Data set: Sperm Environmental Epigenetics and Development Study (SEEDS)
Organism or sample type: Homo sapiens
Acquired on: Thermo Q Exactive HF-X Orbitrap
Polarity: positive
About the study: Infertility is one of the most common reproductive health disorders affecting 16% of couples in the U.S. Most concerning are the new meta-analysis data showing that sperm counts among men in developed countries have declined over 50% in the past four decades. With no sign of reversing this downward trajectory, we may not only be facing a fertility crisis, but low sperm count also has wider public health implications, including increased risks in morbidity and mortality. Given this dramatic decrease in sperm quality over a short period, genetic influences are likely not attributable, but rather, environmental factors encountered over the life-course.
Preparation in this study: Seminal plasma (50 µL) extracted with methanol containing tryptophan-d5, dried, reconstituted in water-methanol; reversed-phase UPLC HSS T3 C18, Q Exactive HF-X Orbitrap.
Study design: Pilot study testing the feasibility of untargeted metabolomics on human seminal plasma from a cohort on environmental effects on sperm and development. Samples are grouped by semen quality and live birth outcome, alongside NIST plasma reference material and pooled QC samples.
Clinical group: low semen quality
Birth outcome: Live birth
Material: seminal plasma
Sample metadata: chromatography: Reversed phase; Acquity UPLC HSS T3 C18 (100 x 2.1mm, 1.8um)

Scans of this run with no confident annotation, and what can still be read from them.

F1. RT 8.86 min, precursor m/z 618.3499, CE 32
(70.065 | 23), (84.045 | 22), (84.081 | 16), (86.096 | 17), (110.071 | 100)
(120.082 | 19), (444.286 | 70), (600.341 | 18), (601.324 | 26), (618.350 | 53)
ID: Ion formula probably C31H48N5O8+.
Annotated peaks: m/z 618.350 C31H48N5O8+ precursor | m/z 601.324 C31H45N4O8+ (loss of NH3) | m/z 600.341 C31H46N5O7+ (loss of H2O) | m/z 444.286 C25H38N3O4+ (loss of C6H10N2O4) | m/z 120.082 C8H10N+ | m/z 110.071 C5H8N3+ | m/z 86.096 C5H12N+ | m/z 84.081 C5H10N+ | m/z 84.045 C4H6NO+ | m/z 70.065 C4H8N+

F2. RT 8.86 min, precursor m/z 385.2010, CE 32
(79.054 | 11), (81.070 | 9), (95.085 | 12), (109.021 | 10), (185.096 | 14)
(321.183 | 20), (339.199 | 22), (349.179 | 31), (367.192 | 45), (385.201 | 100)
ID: Ion formula C23H29O5+; adduct and structure open. This ion alone may not settle the call.

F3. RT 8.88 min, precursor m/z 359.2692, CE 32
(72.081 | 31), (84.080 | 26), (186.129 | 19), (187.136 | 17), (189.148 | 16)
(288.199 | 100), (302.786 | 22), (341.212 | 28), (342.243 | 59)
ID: Mass differences fit NH3 to 342.243. Small ions: 72.081 C4H10N+. Formula: undetermined. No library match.

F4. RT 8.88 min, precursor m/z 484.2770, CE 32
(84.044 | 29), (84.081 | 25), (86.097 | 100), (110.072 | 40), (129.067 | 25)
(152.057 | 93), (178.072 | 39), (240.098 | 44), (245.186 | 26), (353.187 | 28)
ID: Ion formula probably C22H38N5O7+.
Annotated peaks: m/z 353.187 C21H25N2O3+ (loss of CH13N3O4) | m/z 245.186 C12H25N2O3+ | m/z 240.098 C10H14N3O4+ | m/z 152.057 C5H6N5O+ | m/z 110.072 C5H8N3+ | m/z 86.097 C5H12N+ | m/z 84.081 C5H10N+ | m/z 84.044 C4H6NO+

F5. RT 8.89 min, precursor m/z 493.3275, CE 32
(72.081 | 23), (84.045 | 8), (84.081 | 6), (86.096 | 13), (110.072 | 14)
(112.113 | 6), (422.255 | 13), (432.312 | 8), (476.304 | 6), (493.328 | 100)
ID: Ion formula probably C27H45N2O6+. This ion alone may not settle the call. The spectrum may be mixed.
Annotated peaks: m/z 493.328 C27H45N2O6+ precursor | m/z 432.312 C26H42NO4+ (loss of CH3NO2) | m/z 422.255 C23H36NO6+ (loss of C4H9N) | m/z 112.113 C7H14N+ | m/z 86.096 C5H12N+ | m/z 84.081 C5H10N+ | m/z 84.045 C4H6NO+ | m/z 72.081 C4H10N+

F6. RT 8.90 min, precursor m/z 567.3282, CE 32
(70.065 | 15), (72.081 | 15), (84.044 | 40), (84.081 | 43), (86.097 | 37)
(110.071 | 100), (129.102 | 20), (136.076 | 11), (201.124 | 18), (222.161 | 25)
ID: Small ions: 136.076 C8H10NO+, 129.102 C6H13N2O+, 110.071 C5H8N3+, 86.097 C5H12N+, 84.081 C5H10N+, 84.044 C4H6NO+, 72.081 C4H10N+, 70.065 C4H8N+. Often a marker: 110.071 (histidine immonium), 86.097 (leucine or isoleucine immonium), 84.081 (lysine or pipecolate immonium); isomers are possible. Formula: undetermined. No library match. The spectrum may be mixed.

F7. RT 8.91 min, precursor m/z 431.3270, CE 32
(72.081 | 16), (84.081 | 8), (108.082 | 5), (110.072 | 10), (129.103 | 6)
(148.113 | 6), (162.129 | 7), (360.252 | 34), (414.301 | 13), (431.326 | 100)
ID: Mass differences fit NH3 to 414.301. Small ions: 110.072 C5H8N3+, 84.081 C5H10N+, 72.081 C4H10N+. Often a marker: 110.072 (histidine immonium), 84.081 (lysine or pipecolate immonium); isomers are possible. Formula: undetermined. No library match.

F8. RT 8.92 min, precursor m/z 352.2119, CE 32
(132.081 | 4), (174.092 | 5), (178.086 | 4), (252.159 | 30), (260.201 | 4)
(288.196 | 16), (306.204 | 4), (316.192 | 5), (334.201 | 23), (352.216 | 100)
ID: Mass differences fit H2O to 334.201, 2 H2O to 316.192, CH2O2 + H2O to 288.196. Small ions: 132.081 C9H10N+. Formula: undetermined. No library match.

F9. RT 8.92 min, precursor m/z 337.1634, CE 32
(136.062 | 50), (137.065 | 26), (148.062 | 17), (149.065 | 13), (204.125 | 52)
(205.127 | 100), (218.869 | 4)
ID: Small ions: 148.062 C6H6N5+, 136.062 C5H6N5+. Often a marker: 136.062 (protonated adenine); isomers are possible. Formula: undetermined. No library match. The spectrum may be mixed.

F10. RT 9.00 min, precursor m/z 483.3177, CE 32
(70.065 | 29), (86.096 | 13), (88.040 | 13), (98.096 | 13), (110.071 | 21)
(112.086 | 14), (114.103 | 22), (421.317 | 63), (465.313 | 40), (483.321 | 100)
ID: Small ions: 114.103 C5H12N3+, 110.071 C5H8N3+, 98.096 C6H12N+, 88.040 C3H6NO2+, 86.096 C5H12N+, 70.065 C4H8N+. Often a marker: 110.071 (histidine immonium), 86.096 (leucine or isoleucine immonium), 70.065 (proline immonium); isomers are possible. Formula: undetermined. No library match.

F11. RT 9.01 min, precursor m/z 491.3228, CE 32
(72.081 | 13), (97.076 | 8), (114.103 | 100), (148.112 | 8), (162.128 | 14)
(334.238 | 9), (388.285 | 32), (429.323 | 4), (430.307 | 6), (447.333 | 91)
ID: Ion formula probably C26H43N4O5+.
Annotated peaks: m/z 447.333 C25H43N4O3+ (loss of CO2) | m/z 430.307 C25H40N3O3+ (loss of CH3NO2) | m/z 429.323 C25H41N4O2+ (loss of CH2O3) | m/z 388.285 C24H38NO3+ (loss of C2H5N3O2) | m/z 334.238 C20H32NO3+ (loss of C6H11N3O2) | m/z 162.128 C11H16N+ | m/z 148.112 C10H14N+ | m/z 114.103 C5H12N3+ | m/z 97.076 C5H9N2+ | m/z 72.081 C4H10N+

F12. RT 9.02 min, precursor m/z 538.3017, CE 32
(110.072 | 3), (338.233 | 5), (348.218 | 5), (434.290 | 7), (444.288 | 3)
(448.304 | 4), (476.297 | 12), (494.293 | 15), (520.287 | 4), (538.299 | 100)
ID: Small ions: 110.072 C5H8N3+. Often a marker: 110.072 (histidine immonium); isomers are possible. Formula: undetermined. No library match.

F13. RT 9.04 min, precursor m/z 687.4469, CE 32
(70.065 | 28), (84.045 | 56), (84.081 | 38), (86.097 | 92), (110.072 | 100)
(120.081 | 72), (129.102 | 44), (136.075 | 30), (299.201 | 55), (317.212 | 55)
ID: Small ions: 129.102 C6H13N2O+, 120.081 C8H10N+, 110.072 C5H8N3+, 86.097 C5H12N+, 84.081 C5H10N+, 84.045 C4H6NO+, 70.065 C4H8N+. Often a marker: 120.081 (phenylalanine immonium), 110.072 (histidine immonium), 86.097 (leucine or isoleucine immonium); isomers are possible. Formula: undetermined. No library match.

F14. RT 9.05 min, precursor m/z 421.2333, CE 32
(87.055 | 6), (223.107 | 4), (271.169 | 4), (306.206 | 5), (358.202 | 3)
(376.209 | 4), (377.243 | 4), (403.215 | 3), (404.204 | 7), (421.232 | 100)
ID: Ion formula probably C22H33N2O6+.
Annotated peaks: m/z 421.232 C22H33N2O6+ precursor | m/z 377.243 C21H33N2O4+ (loss of CO2) | m/z 358.202 C21H28NO4+ (loss of CH5NO2) | m/z 306.206 C18H28NO3+ (loss of C4H5NO3) | m/z 271.169 C18H23O2+ (loss of C4H10N2O4) | m/z 223.107 C11H15N2O3+ (loss of C11H18O3) | m/z 87.055 C3H7N2O+

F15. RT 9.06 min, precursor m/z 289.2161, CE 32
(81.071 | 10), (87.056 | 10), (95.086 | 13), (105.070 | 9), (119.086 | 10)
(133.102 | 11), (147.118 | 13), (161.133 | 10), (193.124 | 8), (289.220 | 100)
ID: Small ions: 133.102 C10H13+, 105.070 C8H9+, 95.086 C7H11+, 87.056 C3H7N2O+. Formula: undetermined. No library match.

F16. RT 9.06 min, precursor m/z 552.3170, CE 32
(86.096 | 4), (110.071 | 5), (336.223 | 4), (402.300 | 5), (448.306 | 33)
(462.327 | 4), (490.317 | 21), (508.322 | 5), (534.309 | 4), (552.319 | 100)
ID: Small ions: 110.071 C5H8N3+, 86.096 C5H12N+. Often a marker: 110.071 (histidine immonium); isomers are possible. Candidate ion formulas, none certain: C30H42N5O5+, score 0.11. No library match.

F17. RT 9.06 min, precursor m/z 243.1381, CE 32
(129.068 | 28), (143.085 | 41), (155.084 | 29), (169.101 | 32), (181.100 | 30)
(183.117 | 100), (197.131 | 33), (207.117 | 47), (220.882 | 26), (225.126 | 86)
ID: Mass differences fit 2 H2O to 207.117, C2H4O2 to 183.117. Small ions: 169.101 C13H13+. Formula: undetermined. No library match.

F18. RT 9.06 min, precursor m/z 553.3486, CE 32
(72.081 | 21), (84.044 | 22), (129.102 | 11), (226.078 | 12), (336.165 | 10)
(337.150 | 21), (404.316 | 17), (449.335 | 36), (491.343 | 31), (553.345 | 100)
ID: Small ions: 129.102 C6H13N2O+, 84.044 C4H6NO+, 72.081 C4H10N+. Often a marker: 84.044 (glutamate or glutamine fragment); isomers are possible. Formula: undetermined. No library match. The spectrum may be mixed.

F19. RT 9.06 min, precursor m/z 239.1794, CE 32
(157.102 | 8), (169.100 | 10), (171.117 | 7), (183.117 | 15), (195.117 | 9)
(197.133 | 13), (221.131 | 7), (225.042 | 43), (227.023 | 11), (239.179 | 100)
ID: Ion formula probably C18H23+. This ion alone may not settle the call. The spectrum may be mixed.

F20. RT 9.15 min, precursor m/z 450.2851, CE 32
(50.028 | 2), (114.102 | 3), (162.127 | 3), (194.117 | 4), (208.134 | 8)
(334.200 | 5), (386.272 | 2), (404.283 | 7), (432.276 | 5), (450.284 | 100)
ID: Ion formula probably C25H40NO6+. A better scan would help confirm this.

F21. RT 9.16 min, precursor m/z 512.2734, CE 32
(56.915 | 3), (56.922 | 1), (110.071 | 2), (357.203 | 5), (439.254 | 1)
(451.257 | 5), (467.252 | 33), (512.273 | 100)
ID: Likely formula C26H39N3O6 ([M+Na]+, ion C26H39N3NaO6+). This ion alone may not settle the call.
Annotated peaks: m/z 512.273 C26H39N3NaO6+ precursor | m/z 467.252 C25H36N2NaO5+ (loss of CH3NO) | m/z 451.257 C25H36N2NaO4+ (loss of CH3NO2) | m/z 110.071 C5H8N3+

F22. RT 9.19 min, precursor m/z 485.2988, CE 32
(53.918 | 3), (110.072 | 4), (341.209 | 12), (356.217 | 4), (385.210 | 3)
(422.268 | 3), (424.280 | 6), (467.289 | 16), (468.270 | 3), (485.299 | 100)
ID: Likely formula C26H42N2O5 ([M+Na]+, ion C26H42N2NaO5+).
Annotated peaks: m/z 485.299 C26H42N2NaO5+ precursor | m/z 467.289 C26H40N2NaO4+ (loss of H2O) | m/z 422.268 C25H37NNaO3+ (loss of CH5NO2) | m/z 385.210 C20H30N2NaO4+ (loss of C6H12O) | m/z 341.209 C20H30NaO3+ (loss of C6H12N2O2)
Structure candidates for C26H42N2O5 [M+Na]+, most likely first: CCCCCC(O)C=CC1=C(CC=CCCCC=O)C(C)N(CCCCC(N)C(=O)O)C1=O (in silico): 11% | CCCCCC(O)C=CC1C=CC(=O)C1CC=CCCCC(=O)NC(CCCCN)C(=O)O (in silico): 4% | something else: 85%

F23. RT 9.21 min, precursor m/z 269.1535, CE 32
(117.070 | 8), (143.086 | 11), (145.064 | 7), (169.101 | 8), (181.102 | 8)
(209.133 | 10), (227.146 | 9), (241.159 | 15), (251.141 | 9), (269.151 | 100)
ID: Mass differences fit CO to 241.159, C2H4O2 to 209.133. Small ions: 117.070 C9H9+. Formula: undetermined. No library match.

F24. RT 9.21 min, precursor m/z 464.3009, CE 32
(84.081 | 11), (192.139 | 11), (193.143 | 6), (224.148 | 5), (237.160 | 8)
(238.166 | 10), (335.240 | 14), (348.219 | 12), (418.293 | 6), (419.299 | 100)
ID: Ion formula C26H42NO6+; adduct and structure open. A better scan would help confirm this. The spectrum may be mixed.

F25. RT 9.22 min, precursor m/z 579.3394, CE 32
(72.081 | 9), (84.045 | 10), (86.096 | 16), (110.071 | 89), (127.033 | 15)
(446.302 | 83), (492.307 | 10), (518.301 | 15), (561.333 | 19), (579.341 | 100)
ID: Small ions: 110.071 C5H8N3+, 86.096 C5H12N+, 84.045 C4H6NO+, 72.081 C4H10N+. Often a marker: 110.071 (histidine immonium), 86.096 (leucine or isoleucine immonium); isomers are possible. Candidate ion formulas, none certain: C29H47N4O8+, score 0.13. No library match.

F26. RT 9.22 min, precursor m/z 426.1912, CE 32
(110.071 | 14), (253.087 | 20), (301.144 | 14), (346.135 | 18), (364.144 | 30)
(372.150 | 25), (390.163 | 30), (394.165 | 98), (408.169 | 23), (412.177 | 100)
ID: Mass differences fit CH4O to 394.165. Small ions: 110.071 C5H8N3+. Formula: undetermined. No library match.

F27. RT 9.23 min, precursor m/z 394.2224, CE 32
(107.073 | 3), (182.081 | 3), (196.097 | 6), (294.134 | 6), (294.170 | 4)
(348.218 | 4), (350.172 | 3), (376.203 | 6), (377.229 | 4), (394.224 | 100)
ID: Ion formula probably C21H32NO6+.
Annotated peaks: m/z 394.224 C21H32NO6+ precursor | m/z 350.172 C19H26O6+• | m/z 348.218 C20H30NO4+ (loss of CH2O2) | m/z 294.170 C16H24NO4+ (loss of C5H8O2) | m/z 294.134 C15H20NO5+ (loss of C6H12O) | m/z 196.097 C10H14NO3+ (loss of C11H18O3) | m/z 182.081 C9H12NO3+ | m/z 107.073 C7H9N+•

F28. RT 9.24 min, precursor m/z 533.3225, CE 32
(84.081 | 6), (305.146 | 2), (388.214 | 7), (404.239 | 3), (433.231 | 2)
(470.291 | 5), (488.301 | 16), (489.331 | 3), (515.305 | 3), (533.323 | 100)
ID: Ion formula probably C29H45N2O7+. This ion alone may not settle the call.
Annotated peaks: m/z 533.323 C29H45N2O7+ precursor | m/z 489.331 C28H45N2O5+ (loss of CO2) | m/z 488.301 C28H42NO6+ (loss of CH3NO) | m/z 470.291 C28H40NO5+ (loss of CH5NO2) | m/z 84.081 C5H10N+

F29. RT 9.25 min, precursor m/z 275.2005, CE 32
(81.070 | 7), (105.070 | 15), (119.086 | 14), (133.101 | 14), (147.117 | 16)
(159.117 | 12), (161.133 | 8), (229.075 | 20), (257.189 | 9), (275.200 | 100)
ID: Ion formula C18H27O2+; adduct and structure open.
Annotated peaks: m/z 275.200 C18H27O2+ precursor | m/z 161.133 C12H17+ (loss of C6H10O2) | m/z 159.117 C12H15+ (loss of C6H12O2) | m/z 147.117 C11H15+ (loss of C7H12O2) | m/z 133.101 C10H13+ (loss of C8H14O2) | m/z 119.086 C9H11+ (loss of C9H16O2) | m/z 105.070 C8H9+ (loss of C10H18O2) | m/z 81.070 C6H9+ (loss of C12H18O2)

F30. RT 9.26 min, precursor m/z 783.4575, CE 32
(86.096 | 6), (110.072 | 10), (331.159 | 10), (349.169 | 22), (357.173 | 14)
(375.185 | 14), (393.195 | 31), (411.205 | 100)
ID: Small ions: 110.072 C5H8N3+, 86.096 C5H12N+. Formula: undetermined. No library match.
